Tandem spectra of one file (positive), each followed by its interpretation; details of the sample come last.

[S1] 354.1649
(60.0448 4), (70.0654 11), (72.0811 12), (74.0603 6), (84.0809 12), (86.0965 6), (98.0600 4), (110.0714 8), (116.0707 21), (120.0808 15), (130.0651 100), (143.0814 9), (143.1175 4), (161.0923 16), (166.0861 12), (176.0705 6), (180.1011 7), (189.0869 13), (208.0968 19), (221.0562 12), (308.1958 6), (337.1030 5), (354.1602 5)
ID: By mass alone: 161.0923 C6H13N2O3+, 130.0651 C9H8N+, 116.0707 C5H10NO2+. Tentative formulas, best first: C16H24N3O6+, score 0.18. RT = 78 s

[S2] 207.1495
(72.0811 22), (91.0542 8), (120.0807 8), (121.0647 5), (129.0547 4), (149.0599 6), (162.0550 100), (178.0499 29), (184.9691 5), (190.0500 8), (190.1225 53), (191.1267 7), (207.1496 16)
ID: Neutral losses: NH3 to 190.1225. Assigned ions: 190.1225 C12H16NO+, 120.0807 C8H10N+, 91.0542 C7H7+, 72.0811 C4H10N+. Likely formula C12H18N2O ([M+H]+, ion C12H19N2O+). Some main peaks are unassigned, so the spectrum may be mixed. RT = 66 s

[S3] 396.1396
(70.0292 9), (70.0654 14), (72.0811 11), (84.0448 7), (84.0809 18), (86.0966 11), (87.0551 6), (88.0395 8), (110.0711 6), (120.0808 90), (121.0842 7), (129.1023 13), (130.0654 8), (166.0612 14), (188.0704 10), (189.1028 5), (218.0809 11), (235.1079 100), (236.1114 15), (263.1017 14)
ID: Tentatively Asp-Phe-Asp, NC(CC(=O)O)C(=O)NC(Cc1ccccc1)C(=O)NC(CC(=O)O)C(=O)O or a related isomer (C17H21N3O8, [M+H]+). Class: Polypeptides. RT = 62 s.
Chance of each structure for C17H21N3O8 [M+H]+: Asp-Phe-Asp, NC(CC(=O)O)C(=O)NC(Cc1ccccc1)C(=O)NC(CC(=O)O)C(=O)O 69% | Phe-Asp-Asp, NC(Cc1ccccc1)C(=O)NC(CC(=O)O)C(=O)NC(CC(=O)O)C(=O)O 4% | none of these 27%

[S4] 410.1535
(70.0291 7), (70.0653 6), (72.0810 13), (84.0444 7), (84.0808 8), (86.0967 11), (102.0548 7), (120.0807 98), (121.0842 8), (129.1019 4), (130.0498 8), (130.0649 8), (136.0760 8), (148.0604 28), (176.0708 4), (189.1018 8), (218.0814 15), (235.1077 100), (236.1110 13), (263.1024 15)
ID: Tentatively Asp-Phe-Glu, NC(CC(=O)O)C(=O)NC(Cc1ccccc1)C(=O)NC(CCC(=O)O)C(=O)O or a related isomer (C18H23N3O8, [M+H]+). RT = 70 s.
Chance of each structure for C18H23N3O8 [M+H]+: Asp-Phe-Glu, NC(CC(=O)O)C(=O)NC(Cc1ccccc1)C(=O)NC(CCC(=O)O)C(=O)O 61% | Phe-Asp-Glu, NC(Cc1ccccc1)C(=O)NC(CC(=O)O)C(=O)NC(CCC(=O)O)C(=O)O 8% | none of these 31%

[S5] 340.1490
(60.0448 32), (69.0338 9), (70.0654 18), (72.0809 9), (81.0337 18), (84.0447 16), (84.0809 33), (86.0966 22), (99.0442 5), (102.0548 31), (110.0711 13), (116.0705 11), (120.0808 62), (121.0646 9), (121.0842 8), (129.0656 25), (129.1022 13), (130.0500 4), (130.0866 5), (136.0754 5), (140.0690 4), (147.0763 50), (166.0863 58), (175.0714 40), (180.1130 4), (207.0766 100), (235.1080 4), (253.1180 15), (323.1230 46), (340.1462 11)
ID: Neutral losses: NH3 to 323.1230. Fragments: 323.1230 C15H19N2O6+, 207.0766 C10H11N2O3+, 175.0714 C6H11N2O4+, 166.0863 C9H12NO2+, 147.0763 C5H11N2O3+, 120.0808 C8H10N+. Tentatively Ser-Ser-Phe, NC(CO)C(=O)NC(CO)C(=O)NC(Cc1ccccc1)C(=O)O or a related isomer (C15H21N3O6, [M+H]+). Class: Polypeptides. RT = 60 s.
Chance of each structure for C15H21N3O6 [M+H]+: Ser-Ser-Phe, NC(CO)C(=O)NC(CO)C(=O)NC(Cc1ccccc1)C(=O)O 57% | none of these 43%

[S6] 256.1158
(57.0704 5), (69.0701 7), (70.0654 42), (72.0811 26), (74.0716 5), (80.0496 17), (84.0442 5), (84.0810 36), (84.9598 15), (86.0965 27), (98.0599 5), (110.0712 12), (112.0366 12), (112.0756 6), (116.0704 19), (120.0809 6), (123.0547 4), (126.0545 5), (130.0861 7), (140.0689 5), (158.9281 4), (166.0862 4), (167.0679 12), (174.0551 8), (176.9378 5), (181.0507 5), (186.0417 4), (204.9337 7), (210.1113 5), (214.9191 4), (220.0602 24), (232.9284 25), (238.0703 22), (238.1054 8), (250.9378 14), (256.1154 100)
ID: Neutral losses: H2O to 238.1054, CH2O2 to 210.1113. Likely formula C10H19NO5 ([M+Na]+, ion C10H19NNaO5+). This ion alone may not settle the call. RT = 77 s

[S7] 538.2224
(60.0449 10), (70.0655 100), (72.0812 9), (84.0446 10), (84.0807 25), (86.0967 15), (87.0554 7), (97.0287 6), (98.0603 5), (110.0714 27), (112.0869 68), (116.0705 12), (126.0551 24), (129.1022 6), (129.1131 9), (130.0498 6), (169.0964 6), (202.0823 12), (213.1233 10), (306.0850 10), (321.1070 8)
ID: By mass alone: 112.0869 C5H10N3+, 84.0807 C5H10N+, 70.0655 C4H8N+. RT = 55 s

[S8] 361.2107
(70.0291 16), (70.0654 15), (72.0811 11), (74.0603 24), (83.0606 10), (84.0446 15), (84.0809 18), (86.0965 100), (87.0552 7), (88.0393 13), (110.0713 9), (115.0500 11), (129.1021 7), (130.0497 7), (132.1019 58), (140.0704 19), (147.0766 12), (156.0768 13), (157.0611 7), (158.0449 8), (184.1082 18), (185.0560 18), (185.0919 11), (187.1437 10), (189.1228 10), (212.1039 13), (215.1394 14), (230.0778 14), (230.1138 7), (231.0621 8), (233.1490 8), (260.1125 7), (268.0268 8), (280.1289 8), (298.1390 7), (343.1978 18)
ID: By mass alone: 132.1019 C6H14NO2+, 86.0965 C5H12N+, 74.0603 C3H8NO+. Tentative formulas, best first: C20H29N2O4+, score 0.47. RT = 57 s

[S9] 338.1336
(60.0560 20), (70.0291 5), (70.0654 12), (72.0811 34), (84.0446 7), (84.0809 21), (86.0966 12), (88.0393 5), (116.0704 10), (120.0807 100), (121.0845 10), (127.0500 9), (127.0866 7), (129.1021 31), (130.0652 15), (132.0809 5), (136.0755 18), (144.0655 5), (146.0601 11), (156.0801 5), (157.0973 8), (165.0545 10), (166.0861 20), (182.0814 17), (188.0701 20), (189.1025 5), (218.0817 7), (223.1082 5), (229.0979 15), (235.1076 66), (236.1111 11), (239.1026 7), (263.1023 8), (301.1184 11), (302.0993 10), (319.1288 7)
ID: Best ion formula, uncertain: C15H20N3O6+. RT = 68 s.
Chance of each structure for C15H19N3O6 [M+H]+: Asp-Phe-Gly, NC(CC(=O)O)C(=O)NC(Cc1ccccc1)C(=O)NCC(=O)O 8% | NC(CC(=O)NC(Cc1ccccc1)C(=O)O)C(=O)NCC(=O)O (in silico) 5% | Asp-Gly-Phe, NC(CC(=O)O)C(=O)NCC(=O)NC(Cc1ccccc1)C(=O)O 5% | none of these 82%

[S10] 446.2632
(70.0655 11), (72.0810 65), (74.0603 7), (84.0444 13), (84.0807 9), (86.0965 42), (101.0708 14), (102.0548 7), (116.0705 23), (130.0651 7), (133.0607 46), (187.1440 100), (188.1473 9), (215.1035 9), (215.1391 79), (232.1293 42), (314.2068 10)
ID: Best ion formula, uncertain: C19H36N5O7+. This scan alone may not settle the call. RT = 68 s

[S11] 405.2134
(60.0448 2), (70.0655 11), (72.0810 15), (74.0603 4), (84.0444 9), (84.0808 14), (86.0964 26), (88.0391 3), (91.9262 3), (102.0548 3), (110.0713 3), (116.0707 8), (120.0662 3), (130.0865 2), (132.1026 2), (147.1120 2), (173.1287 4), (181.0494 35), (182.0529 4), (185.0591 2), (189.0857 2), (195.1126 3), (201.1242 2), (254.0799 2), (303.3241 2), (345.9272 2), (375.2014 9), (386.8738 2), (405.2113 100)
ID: By mass alone: 86.0964 C5H12N+, 84.0808 C5H10N+, 72.0810 C4H10N+. Tentative formulas, best first: C20H29N4O5+, score 0.19. RT = 79 s

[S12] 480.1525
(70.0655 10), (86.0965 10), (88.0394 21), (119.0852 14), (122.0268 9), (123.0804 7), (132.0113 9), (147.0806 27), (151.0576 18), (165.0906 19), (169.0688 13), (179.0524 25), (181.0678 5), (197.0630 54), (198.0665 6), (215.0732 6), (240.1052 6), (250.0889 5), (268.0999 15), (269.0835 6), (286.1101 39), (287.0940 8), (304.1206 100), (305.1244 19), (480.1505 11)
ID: Neutral losses: C6H8O6 to 304.1206. By mass alone: 119.0852 C9H11+, 88.0394 C3H6NO2+, 86.0965 C5H12N+. Tentative formulas, best first: C19H30NO11S+, score 0.26. RT = 79 s

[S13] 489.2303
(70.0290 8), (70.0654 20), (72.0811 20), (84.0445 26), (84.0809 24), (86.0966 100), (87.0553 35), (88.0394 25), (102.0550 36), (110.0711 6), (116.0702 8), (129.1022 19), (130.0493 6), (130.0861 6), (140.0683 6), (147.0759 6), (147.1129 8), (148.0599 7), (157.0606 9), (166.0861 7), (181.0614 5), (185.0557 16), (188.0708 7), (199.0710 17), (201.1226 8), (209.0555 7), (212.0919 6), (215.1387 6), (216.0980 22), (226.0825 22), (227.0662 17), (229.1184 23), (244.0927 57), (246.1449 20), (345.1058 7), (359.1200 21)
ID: Assigned ions: 244.0927 C9H14N3O5+, 102.0550 C4H8NO2+, 88.0394 C3H6NO2+, 87.0553 C3H7N2O+, 86.0966 C5H12N+, 84.0445 C4H6NO+. Tentatively CCC(C)C(NC(=O)C(CC(N)=O)NC(=O)C(CCC(=O)O)NC(=O)C(N)CC(N)=O)C(=O)O or a related isomer (C19H32N6O9, [M+H]+). Class: Polypeptides. RT = 60 s.
Chance of each structure for C19H32N6O9 [M+H]+: CCC(C)C(NC(=O)C(CC(N)=O)NC(=O)C(CCC(=O)O)NC(=O)C(N)CC(N)=O)C(=O)O 19% | CC(C)CC(NC(=O)C(CC(N)=O)NC(=O)C(CCC(=O)O)NC(=O)C(N)CC(N)=O)C(=O)O (in silico) 5% | none of these 76%

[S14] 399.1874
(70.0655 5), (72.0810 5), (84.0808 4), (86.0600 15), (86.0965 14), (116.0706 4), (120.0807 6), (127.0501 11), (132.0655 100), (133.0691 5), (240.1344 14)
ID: Assigned ions: 132.0655 C5H10NO3+, 86.0965 C5H12N+, 86.0600 C4H8NO+. Best ion formula, uncertain: C17H27N4O7+. RT = 78 s

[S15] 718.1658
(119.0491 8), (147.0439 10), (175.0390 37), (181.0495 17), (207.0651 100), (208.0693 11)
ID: No annotation. RT = 79 s

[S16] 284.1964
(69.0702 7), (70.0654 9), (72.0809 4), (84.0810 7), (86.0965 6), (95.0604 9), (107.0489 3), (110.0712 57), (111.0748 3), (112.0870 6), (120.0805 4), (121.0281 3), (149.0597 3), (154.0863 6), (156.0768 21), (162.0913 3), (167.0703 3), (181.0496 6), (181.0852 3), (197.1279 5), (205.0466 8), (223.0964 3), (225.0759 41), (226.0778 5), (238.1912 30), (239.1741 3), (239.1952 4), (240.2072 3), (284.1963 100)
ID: Neutral losses: CH2O2 to 238.1912. Likely formula C14H25N3O3 ([M+H]+, ion C14H26N3O3+). Class: Carboxylic acids and derivatives. RT = 80 s.
Chance of each structure for C14H25N3O3 [M+H]+: CCCCCCCC(O)NC(Cc1cnc[nH]1)C(=O)O (in silico) 13% | none of these 87%

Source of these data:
Species: Mus musculus
Acquired on: Q Exactive
Study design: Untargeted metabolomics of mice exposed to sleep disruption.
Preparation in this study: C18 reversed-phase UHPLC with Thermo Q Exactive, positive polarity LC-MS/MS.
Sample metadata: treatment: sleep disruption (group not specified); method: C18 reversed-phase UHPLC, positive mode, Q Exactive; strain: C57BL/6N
Data set: ONR MouseStudy
